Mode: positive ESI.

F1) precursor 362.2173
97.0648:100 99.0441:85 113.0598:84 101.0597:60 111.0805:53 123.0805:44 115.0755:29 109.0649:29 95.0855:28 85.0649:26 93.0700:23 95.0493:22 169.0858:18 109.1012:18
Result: Likely formula C17H28O7 ([M+NH4]+, ion C17H32NO7+). Elutes at 409 s.
Annotated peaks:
- 85.0649 = C5H9O+
- 93.0700 = C7H9+
- 95.0493 = C6H7O+
- 95.0855 = C7H11+
- 97.0648 = C6H9O+
- 99.0441 = C5H7O2+
- 101.0597 = C5H9O2+
- 109.0649 = C7H9O+
- 109.1012 = C8H13+
- 111.0805 = C7H11O+
- 113.0598 = C6H9O2+
- 115.0755 = C6H11O2+
- 169.0858 = C9H13O3+

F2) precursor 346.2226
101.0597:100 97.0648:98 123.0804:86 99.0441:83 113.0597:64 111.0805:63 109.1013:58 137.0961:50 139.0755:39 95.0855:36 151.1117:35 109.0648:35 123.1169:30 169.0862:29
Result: Likely formula C17H28O6 ([M+NH4]+, ion C17H32NO6+). Elutes at 409 s.
Annotated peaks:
- 95.0855 = C7H11+
- 97.0648 = C6H9O+
- 99.0441 = C5H7O2+
- 101.0597 = C5H9O2+
- 109.0648 = C7H9O+
- 109.1013 = C8H13+
- 111.0805 = C7H11O+
- 113.0597 = C6H9O2+
- 123.1169 = C9H15+
- 137.0961 = C9H13O+
- 139.0755 = C8H11O2+
- 151.1117 = C10H15O+
- 169.0862 = C9H13O3+

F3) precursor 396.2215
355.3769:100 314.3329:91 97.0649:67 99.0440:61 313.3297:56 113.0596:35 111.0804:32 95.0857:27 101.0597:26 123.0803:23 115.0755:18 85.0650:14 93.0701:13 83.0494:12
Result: Tentative composition C17H34NO9+. Another ion of the same compound would help confirm this. Elutes at 411 s.
Annotated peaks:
- 83.0494 = C5H7O+
- 85.0650 = C5H9O+
- 93.0701 = C7H9+
- 95.0857 = C7H11+
- 97.0649 = C6H9O+
- 99.0440 = C5H7O2+
- 101.0597 = C5H9O2+
- 111.0804 = C7H11O+
- 113.0596 = C6H9O2+
- 115.0755 = C6H11O2+

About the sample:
Source: Marinobacter
MS platform: Q Exactive
Preparation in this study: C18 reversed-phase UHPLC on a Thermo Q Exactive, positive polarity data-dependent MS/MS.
Treatment: iron 3 mM
Title: Bacterial inhibitory zone exp 20190118
Tags: bacteria
MassIVE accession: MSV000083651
